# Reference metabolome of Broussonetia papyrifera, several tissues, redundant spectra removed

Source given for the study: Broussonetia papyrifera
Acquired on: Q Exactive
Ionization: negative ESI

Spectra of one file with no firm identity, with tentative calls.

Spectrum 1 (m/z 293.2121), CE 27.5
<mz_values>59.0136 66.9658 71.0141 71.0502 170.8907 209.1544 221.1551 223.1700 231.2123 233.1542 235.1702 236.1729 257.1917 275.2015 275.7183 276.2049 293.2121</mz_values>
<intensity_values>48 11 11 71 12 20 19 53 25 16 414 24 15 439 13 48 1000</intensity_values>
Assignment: Mass differences fit H2O to 275.2015. Ion formula C18H29O3-; adduct and structure open.

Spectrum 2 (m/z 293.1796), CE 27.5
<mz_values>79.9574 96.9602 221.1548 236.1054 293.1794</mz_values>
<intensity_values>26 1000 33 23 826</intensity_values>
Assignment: Tentatively Myristyl sulfate, CCCCCCCCCCCCCCOS(=O)(=O)O or a related isomer (C14H30O4S, [M-H]-). Class: Organic sulfuric acids and derivatives. Confidence 0.51.
Structure candidates for C14H30O4S [M-H]-, most likely first: Myristyl sulfate, CCCCCCCCCCCCCCOS(=O)(=O)O (0.51); sodium-tetradecyl-sulfate, CCCCC(CC)CCC(CC(C)C)OS(=O)(=O)O (0.11); not listed (0.38)

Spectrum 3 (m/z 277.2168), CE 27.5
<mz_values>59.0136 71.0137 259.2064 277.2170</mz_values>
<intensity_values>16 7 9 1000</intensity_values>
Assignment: Mass differences fit H2O to 259.2064. Ion C18H29O2-, likely [M-H]- of C18H30O2; structure open. Class: Fatty Acyls. Confidence 0.98.

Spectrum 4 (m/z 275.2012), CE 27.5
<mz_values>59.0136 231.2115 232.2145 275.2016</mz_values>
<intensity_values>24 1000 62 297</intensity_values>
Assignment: Mass differences fit CO2 to 231.2115. Ion formula C18H27O2-; adduct and structure open.

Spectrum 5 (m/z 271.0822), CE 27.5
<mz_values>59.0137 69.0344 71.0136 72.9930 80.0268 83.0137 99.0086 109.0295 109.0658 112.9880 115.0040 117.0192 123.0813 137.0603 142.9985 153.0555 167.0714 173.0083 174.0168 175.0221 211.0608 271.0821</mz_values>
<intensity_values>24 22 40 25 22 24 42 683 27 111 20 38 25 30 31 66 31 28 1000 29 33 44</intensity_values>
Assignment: Mass differences fit C6H10O5 to 109.0295. Best ion formula, uncertain: C12H15O7-. Confidence 0.89.

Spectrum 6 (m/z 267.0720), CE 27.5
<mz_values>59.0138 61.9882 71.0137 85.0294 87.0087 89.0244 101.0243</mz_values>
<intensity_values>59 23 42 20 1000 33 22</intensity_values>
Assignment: Mass differences fit C6H12O6 to 87.0087. Tentatively deamino-beta-neuraminic acid, O=C(O)C1(O)CC(O)C(O)C(C(O)C(O)CO)O1 (C9H16O9, [M-H]-). Confidence 0.60.
Structure candidates for C9H16O9 [M-H]-, most likely first: deamino-beta-neuraminic acid, O=C(O)C1(O)CC(O)C(O)C(C(O)C(O)CO)O1 (0.60); siaX, O=C(O)C(=O)CC(O)C(O)C(O)C(O)C(O)CO (0.18); not listed (0.22)

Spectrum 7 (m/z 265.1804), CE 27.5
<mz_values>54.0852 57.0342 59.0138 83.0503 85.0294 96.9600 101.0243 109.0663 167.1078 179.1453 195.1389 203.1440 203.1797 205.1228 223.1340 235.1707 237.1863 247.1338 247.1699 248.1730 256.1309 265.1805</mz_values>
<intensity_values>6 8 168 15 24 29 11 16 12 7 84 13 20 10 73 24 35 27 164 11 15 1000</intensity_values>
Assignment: Mass differences fit H2O to 247.1699, CO to 237.1863, CH2O to 235.1707, C3H6 to 223.1340. Tentatively the lipid FA 16:3;O (C16H26O3, [M-H]-). Confidence 0.51.

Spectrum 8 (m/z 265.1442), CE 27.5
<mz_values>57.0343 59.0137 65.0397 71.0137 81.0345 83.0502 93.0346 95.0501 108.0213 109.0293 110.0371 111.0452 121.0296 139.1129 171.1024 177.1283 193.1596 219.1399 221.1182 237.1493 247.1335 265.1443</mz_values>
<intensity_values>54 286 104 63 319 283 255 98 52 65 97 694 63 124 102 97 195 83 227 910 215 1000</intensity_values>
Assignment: Mass differences fit H2O to 247.1335, CO to 237.1493. Ion formula C15H21O4-; adduct and structure open. Confidence 1.00.

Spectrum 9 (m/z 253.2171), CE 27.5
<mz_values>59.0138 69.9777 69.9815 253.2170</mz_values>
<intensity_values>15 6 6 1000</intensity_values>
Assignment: Ion C16H29O2-, likely [M-H]- of C16H30O2; structure open. Confidence 0.80.
Structure candidates for C16H30O2 [M-H]-, most likely first: 11Z-Tetradecenyl acetate, CCC=CCCCCCCCCCCOC(C)=O (0.28); not listed (0.72)

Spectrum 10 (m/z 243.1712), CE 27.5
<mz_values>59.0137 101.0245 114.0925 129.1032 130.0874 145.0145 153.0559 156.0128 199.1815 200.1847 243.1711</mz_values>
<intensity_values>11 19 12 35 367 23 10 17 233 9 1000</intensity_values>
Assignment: Mass differences fit CO2 to 199.1815. Ion C12H23N2O3-, likely [M-H]- of C12H24N2O3; structure open. Class: Carboxylic acids and derivatives. Confidence 0.98.
Structure candidates for C12H24N2O3 [M-H]-, most likely first: Leucylleucine, CC(C)CC(N)C(=O)NC(CC(C)C)C(=O)O (0.30); H-Leu-Ile-OH, CCC(C)C(NC(=O)C(N)CC(C)C)C(=O)O (0.13); H-Ile-Leu-OH, CCC(C)C(N)C(=O)NC(CC(C)C)C(=O)O (0.05); Isoleucylisoleucine, CCC(C)C(N)C(=O)NC(C(=O)O)C(C)CC (0.04); not listed (0.48)

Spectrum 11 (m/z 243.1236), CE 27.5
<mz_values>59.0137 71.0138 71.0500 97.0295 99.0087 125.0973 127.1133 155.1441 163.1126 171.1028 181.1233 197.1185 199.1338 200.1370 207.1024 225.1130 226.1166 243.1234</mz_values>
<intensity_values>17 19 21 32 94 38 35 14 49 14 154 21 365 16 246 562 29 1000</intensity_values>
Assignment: Mass differences fit H2O to 225.1130, 2 H2O to 207.1024, CO2 to 199.1338. Tentatively 4-Oxododecanedioic acid, O=C(O)CCCCCCCC(=O)CCC(=O)O (C12H20O5, [M-H]-). Confidence 0.69.
Structure candidates for C12H20O5 [M-H]-, most likely first: 4-Oxododecanedioic acid, O=C(O)CCCCCCCC(=O)CCC(=O)O (0.69); 2,3,5,5-tetramethyl-4-oxooctanedioic acid, CC(C(=O)O)C(C)C(=O)C(C)(C)CCC(=O)O (0.04); not listed (0.27)

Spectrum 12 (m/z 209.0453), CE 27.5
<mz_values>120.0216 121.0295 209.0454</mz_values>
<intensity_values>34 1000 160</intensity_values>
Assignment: Tentatively 4-[(2-hydroxyethoxy)carbonyl]benzoic acid, O=C(O)c1ccc(C(=O)OCCO)cc1 (C10H10O5, [M-H]-). Confidence 0.51.
Structure candidates for C10H10O5 [M-H]-, most likely first: 4-[(2-hydroxyethoxy)carbonyl]benzoic acid, O=C(O)c1ccc(C(=O)OCCO)cc1 (0.51); not listed (0.49)

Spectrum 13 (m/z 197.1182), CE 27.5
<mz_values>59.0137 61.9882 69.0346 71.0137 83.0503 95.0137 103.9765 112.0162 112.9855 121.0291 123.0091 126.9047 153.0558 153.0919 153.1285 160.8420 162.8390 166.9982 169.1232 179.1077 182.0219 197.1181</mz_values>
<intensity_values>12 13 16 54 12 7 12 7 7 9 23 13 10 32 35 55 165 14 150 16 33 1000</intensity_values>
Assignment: Mass differences fit CO to 169.1232, CO2 to 153.1285. Ion formula C11H17O3-; adduct and structure open.

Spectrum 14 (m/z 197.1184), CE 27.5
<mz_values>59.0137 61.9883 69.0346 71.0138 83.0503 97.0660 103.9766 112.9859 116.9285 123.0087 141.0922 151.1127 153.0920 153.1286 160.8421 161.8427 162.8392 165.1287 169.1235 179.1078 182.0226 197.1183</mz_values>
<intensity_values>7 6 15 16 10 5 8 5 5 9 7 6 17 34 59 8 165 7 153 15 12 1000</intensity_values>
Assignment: Mass differences fit CO to 169.1235, CO2 to 153.1286. Ion formula C11H17O3-; adduct and structure open.

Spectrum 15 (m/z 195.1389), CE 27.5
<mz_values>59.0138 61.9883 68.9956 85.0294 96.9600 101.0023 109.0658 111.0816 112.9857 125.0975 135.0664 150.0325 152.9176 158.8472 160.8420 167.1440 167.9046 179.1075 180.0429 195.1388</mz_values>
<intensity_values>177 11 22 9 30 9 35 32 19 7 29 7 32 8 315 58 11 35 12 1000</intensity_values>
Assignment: Mass differences fit CO to 167.1440. Best ion formula, uncertain: C12H19O2-. This spectrum alone may not be enough to confirm it.

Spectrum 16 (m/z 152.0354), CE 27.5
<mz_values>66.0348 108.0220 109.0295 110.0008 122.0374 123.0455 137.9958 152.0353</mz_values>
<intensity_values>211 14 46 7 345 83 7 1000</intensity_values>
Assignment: Mass differences fit HNCO to 109.0295, C3H2O3 to 66.0348. Ion formula C7H6NO3-; adduct and structure open.

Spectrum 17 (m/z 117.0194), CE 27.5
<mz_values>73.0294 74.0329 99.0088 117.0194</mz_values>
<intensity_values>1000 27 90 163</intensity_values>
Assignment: Mass differences fit CO2 to 73.0294. Likely Succinic acid, O=C(O)CCC(=O)O (C4H6O4, [M-H]-). Confidence 0.73.
Structure candidates for C4H6O4 [M-H]-, most likely first: Succinic acid, O=C(O)CCC(=O)O (0.73); not listed (0.27)

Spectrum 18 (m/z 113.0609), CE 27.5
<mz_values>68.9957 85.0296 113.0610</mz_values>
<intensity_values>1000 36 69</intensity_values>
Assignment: Ion C6H9O2-, likely [M-H]- of C6H10O2; structure open. Much of the strong signal is not assigned to this ion.

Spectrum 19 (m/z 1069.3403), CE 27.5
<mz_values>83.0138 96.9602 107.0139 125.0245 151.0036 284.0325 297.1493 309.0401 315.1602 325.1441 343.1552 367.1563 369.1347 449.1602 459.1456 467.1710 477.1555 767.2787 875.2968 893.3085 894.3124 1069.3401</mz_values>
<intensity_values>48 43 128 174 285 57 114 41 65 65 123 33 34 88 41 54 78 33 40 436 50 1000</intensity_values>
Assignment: Mass differences fit C6H8O6 to 893.3085. By mass alone: 125.0245 C6H5O3-, 83.0138 C4H3O2-.
